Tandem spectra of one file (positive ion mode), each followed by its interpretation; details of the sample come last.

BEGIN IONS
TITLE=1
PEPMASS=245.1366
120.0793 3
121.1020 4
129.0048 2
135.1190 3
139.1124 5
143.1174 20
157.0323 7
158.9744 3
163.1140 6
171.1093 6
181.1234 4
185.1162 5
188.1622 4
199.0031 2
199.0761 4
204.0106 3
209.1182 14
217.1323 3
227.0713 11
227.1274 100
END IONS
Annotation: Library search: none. Formula candidates: C12H21O5+ (score 0.91, explains 46%). If right, neutral C12H20O5, [M+H]+. If C12H21O5+: peaks explained: 227.1274 C12H19O4+, 209.1182 C12H17O3+, 185.1162 C10H17O3+, 181.1234 C11H17O2+, 139.1124 C9H15O+, 121.1020 C9H13+. Losses from the precursor: H2O to 227.1274, 2 H2O to 209.1182. It comes off at 842 s.

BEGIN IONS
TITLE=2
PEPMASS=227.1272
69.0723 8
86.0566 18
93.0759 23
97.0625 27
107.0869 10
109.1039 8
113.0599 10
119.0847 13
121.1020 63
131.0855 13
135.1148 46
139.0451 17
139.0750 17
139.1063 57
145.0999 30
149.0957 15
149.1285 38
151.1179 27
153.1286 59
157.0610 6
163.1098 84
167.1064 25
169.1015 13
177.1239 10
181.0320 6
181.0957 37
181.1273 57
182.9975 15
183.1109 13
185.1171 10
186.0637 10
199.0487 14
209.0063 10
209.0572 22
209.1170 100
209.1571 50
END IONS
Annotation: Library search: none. No confident formula. Losses from the precursor: H2O to 209.1170, C2H2O to 185.1171, C2H4O2 to 167.1064, C2H2O3 to 153.1286. Fragments with one fitting formula: 121.1020 C9H13+, 107.0869 C8H11+. It comes off at 844 s.

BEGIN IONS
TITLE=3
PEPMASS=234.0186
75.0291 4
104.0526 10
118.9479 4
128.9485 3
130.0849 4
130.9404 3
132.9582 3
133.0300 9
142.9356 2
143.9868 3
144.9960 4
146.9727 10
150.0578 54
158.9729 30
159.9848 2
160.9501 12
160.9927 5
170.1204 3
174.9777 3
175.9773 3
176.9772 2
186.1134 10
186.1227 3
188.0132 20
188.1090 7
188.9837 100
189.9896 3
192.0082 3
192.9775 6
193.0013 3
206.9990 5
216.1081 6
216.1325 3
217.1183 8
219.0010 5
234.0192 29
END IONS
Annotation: Reads as calcium adduct ion (CaC8H11O4Na+). It comes off at 844 s.

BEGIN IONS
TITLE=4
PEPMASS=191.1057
71.0481 3 C4H7O+ loss of C8H8O
105.0335 4 C7H5O+ loss of C5H10O
121.0605 3
121.0680 11
131.0879 10
133.0645 70 C9H9O+ loss of C3H6O
135.0856 4
144.9467 8
144.9820 3
145.0555 2
145.1012 12 C11H13+ loss of CH2O2
145.1149 6
145.1283 4
149.9497 7
173.0619 5
173.0955 65 C12H13O+ loss of H2O
191.1078 100 precursor
END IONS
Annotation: The ion is C12H15O2+. A better scan would help confirm this. It comes off at 845 s.

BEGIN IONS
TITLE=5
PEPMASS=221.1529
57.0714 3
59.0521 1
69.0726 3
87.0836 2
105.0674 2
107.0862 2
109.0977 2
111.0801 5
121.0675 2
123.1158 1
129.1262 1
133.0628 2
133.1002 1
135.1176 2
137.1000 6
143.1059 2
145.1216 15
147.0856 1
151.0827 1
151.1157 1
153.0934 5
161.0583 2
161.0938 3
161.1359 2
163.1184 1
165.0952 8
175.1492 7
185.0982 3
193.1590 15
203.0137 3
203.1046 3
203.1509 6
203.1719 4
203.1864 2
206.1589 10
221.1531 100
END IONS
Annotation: The ion is C14H21O2+. A better scan would help confirm this. It comes off at 845 s.

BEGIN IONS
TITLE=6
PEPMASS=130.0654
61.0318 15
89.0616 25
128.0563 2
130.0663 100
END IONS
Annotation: Best ion formula, uncertain: C9H8N+. It comes off at 846 s.

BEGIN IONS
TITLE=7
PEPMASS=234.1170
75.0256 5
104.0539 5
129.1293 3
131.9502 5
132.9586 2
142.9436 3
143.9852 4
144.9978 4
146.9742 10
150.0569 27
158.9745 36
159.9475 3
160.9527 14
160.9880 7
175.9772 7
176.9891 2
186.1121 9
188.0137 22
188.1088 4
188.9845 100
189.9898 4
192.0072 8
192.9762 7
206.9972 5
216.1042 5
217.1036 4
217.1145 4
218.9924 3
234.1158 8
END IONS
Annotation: Reads as calcium adduct ion (CaC10H21NONa+). It comes off at 847 s.

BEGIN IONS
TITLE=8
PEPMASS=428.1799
89.0612 6
120.0801 8 C8H10N+
132.1024 11 C6H14NO2+
133.0835 9
143.1063 2
156.1354 3
166.0858 5 C9H12NO2+
166.0925 3
177.1131 5
184.1321 5 C10H18NO2+
202.1438 16 C10H20NO3+
217.0960 7 C12H13N2O2+
227.1498 2
227.1757 5
235.1075 100 C12H15N2O3+ loss of C10H11NO3
243.1478 2
246.0739 2
263.1055 12
305.1508 3
313.1470 3
393.1471 5 C22H21N2O5+ loss of H2O + NH3
END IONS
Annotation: Likely Asp-Phe-Phe, NC(CC(=O)O)C(=O)NC(Cc1ccccc1)C(=O)NC(Cc1ccccc1)C(=O)O or a close isomer (C22H25N3O6, [M+H]+). It comes off at 856 s.
Candidates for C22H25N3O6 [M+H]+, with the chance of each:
  Asp-Phe-Phe, NC(CC(=O)O)C(=O)NC(Cc1ccccc1)C(=O)NC(Cc1ccccc1)C(=O)O (73%)
  other (27%)

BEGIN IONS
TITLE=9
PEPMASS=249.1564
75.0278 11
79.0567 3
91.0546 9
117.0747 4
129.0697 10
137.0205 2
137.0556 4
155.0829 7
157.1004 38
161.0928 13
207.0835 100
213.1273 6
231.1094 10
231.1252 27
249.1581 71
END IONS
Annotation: The ion is C12H22N2NaO2+. This ion alone may not settle the call. It comes off at 857 s.

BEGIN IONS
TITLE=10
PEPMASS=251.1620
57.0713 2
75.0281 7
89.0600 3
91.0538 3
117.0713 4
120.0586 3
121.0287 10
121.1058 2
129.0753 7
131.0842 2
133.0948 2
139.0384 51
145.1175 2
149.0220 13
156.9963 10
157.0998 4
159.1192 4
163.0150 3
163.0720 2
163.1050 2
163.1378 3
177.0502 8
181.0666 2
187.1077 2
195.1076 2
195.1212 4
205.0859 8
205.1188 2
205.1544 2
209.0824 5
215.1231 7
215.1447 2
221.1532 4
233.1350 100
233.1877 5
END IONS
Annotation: Best ion formula, uncertain: C15H23O3+. It comes off at 867 s.

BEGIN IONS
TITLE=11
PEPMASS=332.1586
114.0405 3
123.1159 9 C9H15+
128.0516 2
132.0433 2 C8H6NO+
145.0515 4 C6H9O4+ loss of C11H13N3
146.0606 14 C9H8NO+ loss of C8H14N2O3
162.0541 9 C9H8NO2+ loss of C8H14N2O2
169.0969 5 C8H13N2O2+ loss of C9H9NO2
170.1057 48
173.0737 2
181.0466 8
195.1114 3 C10H15N2O2+ loss of C7H7NO2
202.1069 16 C9H16NO4+ loss of C8H6N2
211.1072 13 C10H15N2O3+ loss of C7H7NO
216.1219 4 C10H18NO4+ loss of C7H4N2
241.1407 2
243.1442 2
244.0353 3
244.0474 2
245.1425 3
250.1565 2 C13H20N3O2+ loss of C4H2O2
254.1819 3
254.8662 4
268.1376 3
269.1293 3 C16H17N2O2+ loss of CH5NO2
272.1852 8
272.8790 4
284.1875 2
286.1507 6
295.8867 3
302.2017 2
304.1686 8 C16H22N3O3+ loss of CO
313.9680 3
314.1537 39 C17H20N3O3+ loss of H2O
315.1591 5
332.1591 100 precursor
END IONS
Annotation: C17H22N3O4+; most likely C17H21N3O4 as [M+H]+. No structure assigned. It comes off at 873 s.
Candidates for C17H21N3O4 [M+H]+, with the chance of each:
  CC(C)CC1NC(=O)C2CC3(O)c4ccc(O)cc4NC3N2C1=O (in silico) (6%)
  CC(C)CC1NC(=O)C2CC3(O)c4c(O)cccc4NC3N2C1=O (in silico) (3%)
  CC(C)CC1NC(=O)C2CC3(O)c4ccccc4NC3ON2C1=O (in silico) (3%)
  other (88%)

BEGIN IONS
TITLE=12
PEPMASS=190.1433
102.0548 2
103.9527 3
109.1001 3
114.9560 2
119.0855 3
119.9523 3
120.0813 7 C8H10N+ loss of CH10O3
130.9798 3
137.0974 5 C9H13O+ loss of 2 H2O + NH3
143.9609 4
143.9975 2
144.0419 2
144.0944 3
144.9790 3
145.9584 3
147.9741 4
148.9538 5
149.0259 2
155.1071 100 C9H15O2+ loss of H2O + NH3
172.0112 3
172.0695 4
172.1117 9
173.1168 39 C9H17O3+ loss of NH3
190.1420 46 precursor
END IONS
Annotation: Best ion formula, uncertain: C9H20NO3+. A better scan would help confirm this. It comes off at 874 s.

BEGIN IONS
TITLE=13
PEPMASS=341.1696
81.0713 1 C6H9+
123.1160 1 C9H15+
132.1044 1
137.0596 1 C8H9O2+
138.0555 1 C7H8NO2+
140.0683 1
143.0920 1
154.0516 1 C7H8NO3+ loss of C9H17NO3
164.0695 1 C9H10NO2+ loss of C7H15NO4
166.0862 5 C9H12NO2+ loss of C7H13NO4
182.0802 16 C9H12NO3+ loss of C7H13NO3
184.0941 1
192.0659 2 C10H10NO3+ loss of C6H15NO3
193.0785 2 C13H9N2+ loss of C3H16O6
202.1096 3 C9H16NO4+ loss of C7H9NO2
210.0776 2 C10H12NO4+ loss of C6H13NO2
243.1563 2
267.1347 1 C13H19N2O4+ loss of C3H6O2
267.1745 1
277.1464 3
284.1773 1
285.0830 1
291.0909 1
295.0657 1
295.1667 11 C15H23N2O4+ loss of CH2O2
297.1432 6 C14H21N2O5+ loss of C2H4O
305.1730 1
311.1230 1 C14H19N2O6+ loss of C2H6
313.2131 1
323.0262 1
323.0895 1
323.1624 5 C16H23N2O5+ loss of H2O
323.2101 2
323.2518 2
324.1558 2
341.1690 100 precursor
END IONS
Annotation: The ion is C16H25N2O6+. A better scan would help confirm this. It comes off at 874 s.

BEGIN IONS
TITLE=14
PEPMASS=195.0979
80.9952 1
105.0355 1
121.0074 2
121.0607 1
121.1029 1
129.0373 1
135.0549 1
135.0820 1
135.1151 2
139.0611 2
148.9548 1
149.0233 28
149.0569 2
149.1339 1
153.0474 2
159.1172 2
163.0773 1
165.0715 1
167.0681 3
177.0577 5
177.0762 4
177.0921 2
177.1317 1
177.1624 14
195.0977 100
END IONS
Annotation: The ion is C9H16NaO3+. This ion alone may not settle the call. It comes off at 877 s.

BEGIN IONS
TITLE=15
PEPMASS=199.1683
69.0730 29
71.0499 5 C4H7O+ loss of C8H16O
111.0442 8
111.1179 100 C8H15+ loss of C4H8O2
123.0795 7
157.0596 2
158.0274 4
163.1504 2
171.0800 6
181.1274 5
199.1709 57 precursor
END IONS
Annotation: The ion is C12H23O2+. A better scan would help confirm this. It comes off at 879 s.

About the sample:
Instrument: TripleTOF 5600
Run type: pooled QC
Method: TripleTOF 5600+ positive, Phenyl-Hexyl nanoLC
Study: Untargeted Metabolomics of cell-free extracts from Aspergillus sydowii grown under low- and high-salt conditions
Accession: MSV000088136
